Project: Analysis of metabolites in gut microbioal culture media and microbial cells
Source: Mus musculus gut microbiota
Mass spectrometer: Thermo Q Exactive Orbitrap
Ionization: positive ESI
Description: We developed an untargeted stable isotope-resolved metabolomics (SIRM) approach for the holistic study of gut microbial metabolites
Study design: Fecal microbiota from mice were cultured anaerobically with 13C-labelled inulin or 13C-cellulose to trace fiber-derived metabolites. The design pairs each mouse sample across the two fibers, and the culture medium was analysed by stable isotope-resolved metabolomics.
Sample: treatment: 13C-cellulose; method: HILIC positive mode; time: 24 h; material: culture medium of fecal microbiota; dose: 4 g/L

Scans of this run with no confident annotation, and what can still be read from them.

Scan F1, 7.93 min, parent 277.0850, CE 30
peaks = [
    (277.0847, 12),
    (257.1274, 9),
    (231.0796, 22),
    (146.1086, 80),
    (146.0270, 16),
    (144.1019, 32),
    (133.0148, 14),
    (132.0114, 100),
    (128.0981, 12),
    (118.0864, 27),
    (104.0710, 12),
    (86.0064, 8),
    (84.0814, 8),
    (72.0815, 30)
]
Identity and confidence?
Likely formula C10H16N2O5S ([M+H]+, ion C10H17N2O5S+). A better scan would help confirm this. (p = 0.89)

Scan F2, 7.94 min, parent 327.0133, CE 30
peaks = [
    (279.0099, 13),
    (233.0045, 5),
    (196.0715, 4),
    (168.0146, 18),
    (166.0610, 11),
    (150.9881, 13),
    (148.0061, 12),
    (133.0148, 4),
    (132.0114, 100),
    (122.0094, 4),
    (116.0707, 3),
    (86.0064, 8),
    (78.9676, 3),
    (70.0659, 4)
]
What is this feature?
Likely formula C9H14N2O5S3 ([M+H]+, ion C9H15N2O5S3+). Likely class: Carboxylic acids and derivatives. (p = 0.84)

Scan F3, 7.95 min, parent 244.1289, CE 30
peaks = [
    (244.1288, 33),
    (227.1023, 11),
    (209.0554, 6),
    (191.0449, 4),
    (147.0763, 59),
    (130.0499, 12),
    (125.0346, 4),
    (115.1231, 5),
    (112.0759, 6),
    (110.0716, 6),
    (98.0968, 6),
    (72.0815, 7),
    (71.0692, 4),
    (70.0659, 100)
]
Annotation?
Tentatively Pro-Gln, NC(=O)CCC(NC(=O)C1CCCN1)C(=O)O or a related isomer (C10H17N3O4, [M+H]+). Likely class: Carboxylic acids and derivatives. (p = 0.58).
Ranked candidates for C10H17N3O4 [M+H]+: Pro-Gln, NC(=O)CCC(NC(=O)C1CCCN1)C(=O)O, p=0.58 | other, p=0.42

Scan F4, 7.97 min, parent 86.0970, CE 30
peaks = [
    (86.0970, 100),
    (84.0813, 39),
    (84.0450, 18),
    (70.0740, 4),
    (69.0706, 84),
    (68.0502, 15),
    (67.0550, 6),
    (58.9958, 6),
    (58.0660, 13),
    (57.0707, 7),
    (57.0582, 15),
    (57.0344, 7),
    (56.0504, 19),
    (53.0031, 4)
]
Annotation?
Likely formula C5H11N ([M+H]+, ion C5H12N+). (p = 0.75).
Ranked candidates for C5H11N [M+H]+: Piperidine, C1CCNCC1, p=0.19 | Cyclopentylamine, NC1CCCC1, p=0.06 | other, p=0.75

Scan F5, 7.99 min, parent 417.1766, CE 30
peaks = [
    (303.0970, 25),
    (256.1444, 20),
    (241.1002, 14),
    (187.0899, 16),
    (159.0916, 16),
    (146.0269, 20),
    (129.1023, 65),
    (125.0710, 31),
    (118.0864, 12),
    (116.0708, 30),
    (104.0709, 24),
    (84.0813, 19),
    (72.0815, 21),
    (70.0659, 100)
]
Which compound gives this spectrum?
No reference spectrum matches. Tentative formulas, best first: C20H25N4O6+, score 0.32. Low-mass fragments fit 116.0708 C5H10NO2+, 104.0709 C4H10NO2+, 70.0659 C4H8N+.

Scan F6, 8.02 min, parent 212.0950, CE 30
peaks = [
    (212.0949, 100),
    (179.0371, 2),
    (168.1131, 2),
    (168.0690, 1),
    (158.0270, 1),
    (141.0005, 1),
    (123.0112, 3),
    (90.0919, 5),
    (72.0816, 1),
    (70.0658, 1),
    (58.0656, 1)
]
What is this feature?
Tentatively C[N+](C)(CCO)CCCS(=O)(=O)[O-] (C7H17NO4S, [M+H]+). Likely class: Organic sulfonic acids and derivatives. (p = 0.63).
Ranked candidates for C7H17NO4S [M+H]+: C[N+](C)(CCO)CCCS(=O)(=O)[O-], p=0.63 | other, p=0.37

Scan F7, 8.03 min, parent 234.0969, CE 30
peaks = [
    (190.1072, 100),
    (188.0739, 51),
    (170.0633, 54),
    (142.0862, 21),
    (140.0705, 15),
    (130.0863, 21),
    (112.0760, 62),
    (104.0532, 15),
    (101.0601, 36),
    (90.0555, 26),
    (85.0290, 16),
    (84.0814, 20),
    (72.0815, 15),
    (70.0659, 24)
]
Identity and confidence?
Best ion formula, uncertain: C9H16NO6+. (p = 0.65) The spectrum may be mixed.

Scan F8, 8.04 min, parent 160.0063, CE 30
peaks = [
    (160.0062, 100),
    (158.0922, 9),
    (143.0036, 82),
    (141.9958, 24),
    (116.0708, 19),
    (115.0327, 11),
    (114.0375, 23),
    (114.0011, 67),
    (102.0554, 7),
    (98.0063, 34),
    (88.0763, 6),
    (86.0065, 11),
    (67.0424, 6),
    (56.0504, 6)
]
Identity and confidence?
Likely formula C5H5NO3S ([M+H]+, ion C5H6NO3S+). (p = 0.82).
Ranked candidates for C5H5NO3S [M+H]+: O=C(O)C1=NC=CS(O)=C1 (in silico), p=0.18 | other, p=0.82

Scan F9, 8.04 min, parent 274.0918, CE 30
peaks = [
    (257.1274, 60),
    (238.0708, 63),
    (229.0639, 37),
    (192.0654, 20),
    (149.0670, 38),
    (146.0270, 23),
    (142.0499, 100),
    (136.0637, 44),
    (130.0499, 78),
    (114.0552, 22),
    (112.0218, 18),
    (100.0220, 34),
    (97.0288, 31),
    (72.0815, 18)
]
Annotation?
Best ion formula, uncertain: C11H16NO7+. (p = 0.59)

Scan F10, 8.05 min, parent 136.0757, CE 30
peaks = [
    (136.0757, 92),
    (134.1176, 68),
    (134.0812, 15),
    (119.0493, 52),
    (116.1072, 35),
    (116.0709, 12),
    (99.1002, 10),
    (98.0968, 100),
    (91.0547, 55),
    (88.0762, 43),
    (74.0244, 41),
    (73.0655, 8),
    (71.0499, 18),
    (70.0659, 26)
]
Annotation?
Ion formula C8H10NO+; adduct and structure open.

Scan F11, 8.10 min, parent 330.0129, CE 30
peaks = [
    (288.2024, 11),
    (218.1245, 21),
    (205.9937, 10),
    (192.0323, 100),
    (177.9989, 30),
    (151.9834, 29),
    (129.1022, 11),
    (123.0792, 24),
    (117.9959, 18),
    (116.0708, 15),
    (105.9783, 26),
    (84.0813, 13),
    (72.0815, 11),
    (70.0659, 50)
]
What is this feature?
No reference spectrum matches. Tentative formulas, best first: C8H12NO11S+, score 0.11. Low-mass fragments fit 116.0708 C5H10NO2+, 84.0813 C5H10N+, 70.0659 C4H8N+.

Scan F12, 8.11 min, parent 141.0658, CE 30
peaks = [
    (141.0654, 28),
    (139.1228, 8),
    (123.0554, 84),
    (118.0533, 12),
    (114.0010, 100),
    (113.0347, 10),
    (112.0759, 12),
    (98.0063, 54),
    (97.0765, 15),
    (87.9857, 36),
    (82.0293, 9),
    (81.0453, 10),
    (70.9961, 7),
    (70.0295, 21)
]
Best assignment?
Likely formula C6H8N2O2 ([M+H]+, ion C6H9N2O2+). Much of the strong signal is not assigned to this ion.

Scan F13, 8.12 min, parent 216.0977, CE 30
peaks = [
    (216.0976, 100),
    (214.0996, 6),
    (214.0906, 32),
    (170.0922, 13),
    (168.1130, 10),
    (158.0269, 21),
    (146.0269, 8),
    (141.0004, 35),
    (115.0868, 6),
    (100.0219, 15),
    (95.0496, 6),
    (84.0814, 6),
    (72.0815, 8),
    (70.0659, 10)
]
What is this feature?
Ion formula C8H14N3O4+; adduct and structure open. This ion alone may not settle the call.

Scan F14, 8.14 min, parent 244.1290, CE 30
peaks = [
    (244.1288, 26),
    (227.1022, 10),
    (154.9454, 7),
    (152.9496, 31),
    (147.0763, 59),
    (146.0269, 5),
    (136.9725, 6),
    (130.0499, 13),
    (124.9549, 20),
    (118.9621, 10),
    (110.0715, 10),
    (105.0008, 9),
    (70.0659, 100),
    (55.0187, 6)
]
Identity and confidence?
Tentatively Pro-Gln, NC(=O)CCC(NC(=O)C1CCCN1)C(=O)O or a related isomer (C10H17N3O4, [M+H]+). Likely class: Carboxylic acids and derivatives. (p = 0.56).
Ranked candidates for C10H17N3O4 [M+H]+: Pro-Gln, NC(=O)CCC(NC(=O)C1CCCN1)C(=O)O, p=0.56 | other, p=0.44

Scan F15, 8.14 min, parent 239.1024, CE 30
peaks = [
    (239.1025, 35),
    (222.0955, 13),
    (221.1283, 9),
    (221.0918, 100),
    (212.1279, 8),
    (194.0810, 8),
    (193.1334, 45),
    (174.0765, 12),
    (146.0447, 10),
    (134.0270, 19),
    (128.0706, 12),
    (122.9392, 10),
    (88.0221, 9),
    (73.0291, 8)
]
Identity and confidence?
Likely formula C11H14N2O4 ([M+H]+, ion C11H15N2O4+). (p = 0.80)

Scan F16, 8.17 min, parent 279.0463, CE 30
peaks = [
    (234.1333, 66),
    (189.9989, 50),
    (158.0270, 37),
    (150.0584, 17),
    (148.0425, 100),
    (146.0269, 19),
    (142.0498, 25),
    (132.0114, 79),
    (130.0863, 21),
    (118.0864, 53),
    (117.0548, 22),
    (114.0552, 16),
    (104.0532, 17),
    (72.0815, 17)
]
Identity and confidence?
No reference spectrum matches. No confident formula. Low-mass fragments fit 117.0548 C5H9O3+, 72.0815 C4H10N+.

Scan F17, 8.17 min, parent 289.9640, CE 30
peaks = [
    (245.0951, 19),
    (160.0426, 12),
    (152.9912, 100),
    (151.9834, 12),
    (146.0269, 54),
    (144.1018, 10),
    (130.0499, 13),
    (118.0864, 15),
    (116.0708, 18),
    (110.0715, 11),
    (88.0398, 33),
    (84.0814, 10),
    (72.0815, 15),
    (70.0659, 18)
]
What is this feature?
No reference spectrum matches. No confident formula. Low-mass fragments fit 88.0398 C3H6NO2+, 72.0815 C4H10N+, 70.0659 C4H8N+.

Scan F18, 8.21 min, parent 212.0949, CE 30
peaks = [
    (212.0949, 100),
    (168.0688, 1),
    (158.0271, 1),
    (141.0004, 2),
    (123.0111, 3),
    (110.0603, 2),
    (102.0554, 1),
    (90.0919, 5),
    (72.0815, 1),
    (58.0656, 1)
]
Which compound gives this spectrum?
Likely formula C7H17NO4S ([M+H]+, ion C7H18NO4S+). Likely class: Organic sulfonic acids and derivatives. (p = 0.77).
Ranked candidates for C7H17NO4S [M+H]+: C[N+](C)(CCO)CCCS(=O)(=O)[O-], p=0.35 | other, p=0.65

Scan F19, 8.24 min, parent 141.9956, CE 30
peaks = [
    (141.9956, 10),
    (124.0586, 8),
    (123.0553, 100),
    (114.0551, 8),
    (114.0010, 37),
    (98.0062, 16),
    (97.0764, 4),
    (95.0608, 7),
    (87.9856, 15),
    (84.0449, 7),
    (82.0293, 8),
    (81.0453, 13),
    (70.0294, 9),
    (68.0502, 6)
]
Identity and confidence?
Best ion formula, uncertain: C5H4NO2S+. Much of the strong signal is not assigned to this ion.

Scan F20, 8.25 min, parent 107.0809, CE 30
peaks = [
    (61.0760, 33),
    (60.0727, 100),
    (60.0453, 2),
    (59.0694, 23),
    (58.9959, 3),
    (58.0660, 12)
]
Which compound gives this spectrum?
Best ion formula, uncertain: C3H11N2O2+. This ion alone may not settle the call. Much of the strong signal is not assigned to this ion.

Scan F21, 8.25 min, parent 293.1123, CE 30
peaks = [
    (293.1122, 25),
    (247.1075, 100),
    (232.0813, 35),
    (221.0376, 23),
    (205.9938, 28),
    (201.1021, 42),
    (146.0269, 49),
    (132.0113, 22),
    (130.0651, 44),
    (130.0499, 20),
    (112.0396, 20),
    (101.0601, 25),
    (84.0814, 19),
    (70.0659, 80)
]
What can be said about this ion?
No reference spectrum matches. No confident formula. Losses from the precursor: CH2O2 to 247.1075. Low-mass fragments fit 130.0651 C9H8N+, 101.0601 C5H9O2+, 70.0659 C4H8N+.

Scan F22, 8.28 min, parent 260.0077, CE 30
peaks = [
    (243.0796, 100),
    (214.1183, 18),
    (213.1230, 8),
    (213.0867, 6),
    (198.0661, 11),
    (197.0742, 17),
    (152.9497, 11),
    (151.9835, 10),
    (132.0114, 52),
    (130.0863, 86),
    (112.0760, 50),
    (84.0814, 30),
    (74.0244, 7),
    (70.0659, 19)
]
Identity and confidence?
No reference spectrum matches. No confident formula. Low-mass fragments fit 74.0244 C2H4NO2+.

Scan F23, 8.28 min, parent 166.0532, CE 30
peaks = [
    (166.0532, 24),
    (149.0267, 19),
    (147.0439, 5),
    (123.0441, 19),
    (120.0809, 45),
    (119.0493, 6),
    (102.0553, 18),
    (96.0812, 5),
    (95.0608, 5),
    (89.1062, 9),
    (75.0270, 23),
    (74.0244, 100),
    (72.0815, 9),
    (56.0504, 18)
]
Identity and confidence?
[M+H]+ of C5H11NO3S, probably Methionine sulfoxide, C[S+]([O-])CCC(N)C(=O)O. Likely class: Carboxylic acids and derivatives. (p = 0.74).
Ranked candidates for C5H11NO3S [M+H]+: Methionine sulfoxide, C[S+]([O-])CCC(N)C(=O)O, p=0.74 | other, p=0.26

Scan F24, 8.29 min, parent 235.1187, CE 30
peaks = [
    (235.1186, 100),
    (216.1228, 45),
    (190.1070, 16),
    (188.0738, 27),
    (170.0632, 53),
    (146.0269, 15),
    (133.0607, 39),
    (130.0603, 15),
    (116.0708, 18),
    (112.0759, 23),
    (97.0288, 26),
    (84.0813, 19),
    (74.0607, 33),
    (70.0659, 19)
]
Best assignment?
Best ion formula, uncertain: C11H15N4O2+. The call may need more than this one scan.

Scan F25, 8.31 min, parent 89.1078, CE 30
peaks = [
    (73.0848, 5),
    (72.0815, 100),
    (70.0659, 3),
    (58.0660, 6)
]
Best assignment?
Likely formula C4H12N2 ([M+H]+, ion C4H13N2+). Likely class: Organonitrogen compounds. (p = 0.88).
Ranked candidates for C4H12N2 [M+H]+: Putrescine, NCCCCN, p=0.45 | other, p=0.55

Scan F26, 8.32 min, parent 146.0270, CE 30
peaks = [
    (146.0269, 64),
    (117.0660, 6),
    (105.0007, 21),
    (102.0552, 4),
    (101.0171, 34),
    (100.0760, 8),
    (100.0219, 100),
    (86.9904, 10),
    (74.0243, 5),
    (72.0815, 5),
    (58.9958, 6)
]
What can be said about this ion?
Likely formula C5H7NO2S ([M+H]+, ion C5H8NO2S+). Likely class: Carboxylic acids and derivatives. (p = 0.72).
Ranked candidates: 2-methyl-4,5-dihydro-1,3-thiazole-4-carboxylic acid, CC1=NC(C(=O)O)CS1 as [M+H]+, p=0.15 | N-acetyl-l-cysteine, CC(=O)NC(CS)C(=O)O as [M+H-H2O]+, p=0.07 | 2-(ethynylamino)-3-sulfanylpropanoic acid, C#CNC(CS)C(=O)O as [M+H]+, p=0.04 | 3,4-dihydro-2H-1,4-thiazine-3-carboxylic acid, O=C(O)C1CSC=CN1 as [M+H]+ (in silico), p=0.03 | other, p=0.71

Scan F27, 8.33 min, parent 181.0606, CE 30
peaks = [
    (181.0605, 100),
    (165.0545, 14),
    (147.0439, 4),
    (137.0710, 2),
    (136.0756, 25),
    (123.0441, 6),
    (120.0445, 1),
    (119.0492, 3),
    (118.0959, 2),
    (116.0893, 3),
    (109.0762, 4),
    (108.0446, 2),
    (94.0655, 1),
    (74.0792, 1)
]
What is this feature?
Ion formula C8H9N2O3+; adduct and structure open. This ion alone may not settle the call.

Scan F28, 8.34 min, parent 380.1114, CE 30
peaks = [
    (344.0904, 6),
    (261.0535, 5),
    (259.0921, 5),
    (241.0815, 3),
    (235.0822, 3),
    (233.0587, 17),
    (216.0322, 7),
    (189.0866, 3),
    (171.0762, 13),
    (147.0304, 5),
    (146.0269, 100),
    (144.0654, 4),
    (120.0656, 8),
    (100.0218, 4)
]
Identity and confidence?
Likely formula C13H21N3O8S ([M+H]+, ion C13H22N3O8S+). (p = 0.85)

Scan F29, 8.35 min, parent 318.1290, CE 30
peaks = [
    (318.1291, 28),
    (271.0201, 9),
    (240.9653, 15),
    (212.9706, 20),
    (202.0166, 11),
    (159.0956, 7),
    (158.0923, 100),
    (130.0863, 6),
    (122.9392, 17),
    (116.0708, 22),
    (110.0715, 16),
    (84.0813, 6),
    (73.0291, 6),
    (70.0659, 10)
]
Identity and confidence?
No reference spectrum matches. Tentative formulas, best first: C12H20N3O7+, score 0.33. Low-mass fragments fit 158.0923 C6H12N3O2+, 116.0708 C5H10NO2+, 70.0659 C4H8N+.
